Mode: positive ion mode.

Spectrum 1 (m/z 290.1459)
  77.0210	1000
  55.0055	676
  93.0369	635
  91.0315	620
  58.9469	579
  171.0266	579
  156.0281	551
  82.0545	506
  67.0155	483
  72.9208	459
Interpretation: Ion formula probably C13H21N3NaO3+. Another ion of the same compound would help confirm this. Some main peaks are unassigned, so the spectrum may be mixed. tR 0.8 min.

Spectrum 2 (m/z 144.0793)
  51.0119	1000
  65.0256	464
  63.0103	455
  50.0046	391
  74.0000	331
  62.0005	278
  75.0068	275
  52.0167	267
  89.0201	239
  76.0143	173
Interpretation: Ion formula C10H10N+; adduct and structure open. A better scan would help confirm this. Some main peaks are unassigned, so the spectrum may be mixed. tR 0.8 min.

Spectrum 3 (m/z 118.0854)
  58.0639	1000 "C3H8N+"
  53.0122	337
  57.0574	248
  72.9320	184
  59.0652	158
  64.9242	104
  50.0175	95
  55.9336	51
  65.0130	33
Interpretation: Ion formula C5H12NO2+; adduct and structure open. A better scan would help confirm this. tR 0.4 min.

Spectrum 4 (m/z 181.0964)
  70.0642	1000 "C4H8N+"
  68.0456	187
  71.0672	178
  53.0404	83
  80.0472	76
  60.9849	75
  55.9318	58
  54.0297	51
  50.0175	32
Interpretation: Ion formula C9H13N2O2+; adduct and structure open. A better scan would help confirm this. tR 0.6 min.

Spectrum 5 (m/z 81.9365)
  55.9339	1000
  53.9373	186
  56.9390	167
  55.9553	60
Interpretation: Likely inorganic or metal-containing ion. tR 0.2 min.

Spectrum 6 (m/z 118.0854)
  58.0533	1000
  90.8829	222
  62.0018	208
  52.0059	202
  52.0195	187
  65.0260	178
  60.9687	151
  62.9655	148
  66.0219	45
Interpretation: Ion formula probably C5H12NO2+. Some main peaks are unassigned, so the spectrum may be mixed. tR 0.8 min.

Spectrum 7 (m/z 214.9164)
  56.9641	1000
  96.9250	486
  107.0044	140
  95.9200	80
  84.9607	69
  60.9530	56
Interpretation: Likely inorganic or metal-containing ion. tR 0.3 min.

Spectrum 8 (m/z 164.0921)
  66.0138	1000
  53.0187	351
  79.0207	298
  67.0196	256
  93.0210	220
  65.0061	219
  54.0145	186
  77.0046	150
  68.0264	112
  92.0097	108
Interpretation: Ion formula C7H10N5+; adduct and structure open. A better scan would help confirm this. Some main peaks are unassigned, so the spectrum may be mixed. tR 0.5 min.

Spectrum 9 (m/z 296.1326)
  121.0505	1000
  120.0402	957
  77.0366	518
  94.0398	496 "C4H4N3+"
  93.0301	492
  122.0564	488
  164.0919	360 "C7H10N5+"
  71.0591	267 "C3H7N2+"
  67.0301	232 "C3H3N2+"
  80.0368	210
Interpretation: Likely N6,N6-Dimethyladenosine, CN(C)c1ncnc2c1ncn2C1OC(CO)C(O)C1O (C12H17N5O4, [M+H]+). tR 0.7 min.
Ranked candidates for C12H17N5O4 [M+H]+: N6,N6-Dimethyladenosine, CN(C)c1ncnc2c1ncn2C1OC(CO)C(O)C1O, p=73%; not listed, p=27%

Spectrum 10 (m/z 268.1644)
  70.0643	1000 "C4H8N+"
  56.0488	170 "C3H6N+"
  84.0793	101 "C5H10N+"
  67.0518	97
  71.0668	88
  80.0474	51
  57.0214	44
  68.0583	43
  68.0459	37
  127.0508	35
Interpretation: Ion formula probably C13H22N3O3+. tR 0.8 min.

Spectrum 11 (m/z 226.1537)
  70.0659	1000 "C4H8N+"
  69.0564	199
  68.0505	116 "C4H6N+"
  71.0668	116
  55.0531	82 "C4H7+"
  89.0378	74 "C7H5+"
  140.0433	60
  181.0898	56
  78.0315	54
  125.0644	52
Interpretation: Ion formula probably C11H20N3O2+. This spectrum alone may not be enough to confirm it. tR 0.8 min.

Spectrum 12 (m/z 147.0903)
  51.0223	1000 "C4H3+"
  53.0357	285
  63.0224	259 "C5H3+"
  79.0518	192
  104.0467	167
  52.0291	153
  78.0313	143
  54.0311	137
  55.9307	119
  74.0153	113
Interpretation: Ion C9H11N2+, likely [M+H]+ of C9H10N2; structure open. A better scan would help confirm this. tR 0.7 min.
Ranked candidates for C9H10N2 [M+H]+: Dimethylbenzimidazole, Cc1cc2nc[nH]c2cc1C, p=47%; 1,3-Dimethylpyrrolo[1,2-a]pyrazine, Cc1cn2cccc2c(C)n1, p=5%; 3,4-Dimethylpyrrolo[1,2-a]pyrazine, Cc1ncc2cccn2c1C, p=4%; not listed, p=44%

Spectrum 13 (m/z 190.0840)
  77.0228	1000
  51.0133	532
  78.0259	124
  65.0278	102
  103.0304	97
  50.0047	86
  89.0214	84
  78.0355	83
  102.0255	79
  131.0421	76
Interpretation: Ion formula probably C11H12NO2+. A better scan would help confirm this. Some main peaks are unassigned, so the spectrum may be mixed. tR 0.8 min.

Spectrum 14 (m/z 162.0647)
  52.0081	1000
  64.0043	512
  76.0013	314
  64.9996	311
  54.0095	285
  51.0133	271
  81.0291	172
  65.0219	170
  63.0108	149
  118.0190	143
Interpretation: Ion formula probably C8H8N3O+. A better scan would help confirm this. Some main peaks are unassigned, so the spectrum may be mixed. tR 0.8 min.

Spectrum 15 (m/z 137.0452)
  55.9332	1000
  55.0281	998 "C2H3N2+"
  65.0128	916 "C3HN2+"
  52.0324	329
  56.0108	249
  66.0184	235
  53.0127	221 "C2HN2+"
  52.0118	164
  54.9996	149
  68.0225	127
Interpretation: Ion formula probably C5H5N4O+. tR 0.5 min.

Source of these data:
Sample origin: Antarctic bacteria
Mass spectrometer: Agilent QTOF
Study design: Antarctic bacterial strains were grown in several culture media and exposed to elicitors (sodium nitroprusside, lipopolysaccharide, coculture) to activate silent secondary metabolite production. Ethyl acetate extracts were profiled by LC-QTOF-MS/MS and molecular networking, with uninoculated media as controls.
Run details: treatment: lipopolysaccharide (LPS); medium: IMA
Dataset: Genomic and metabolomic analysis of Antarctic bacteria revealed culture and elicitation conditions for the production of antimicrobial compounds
Keywords: Metabolome, Antarctic, Bacteria
MassIVE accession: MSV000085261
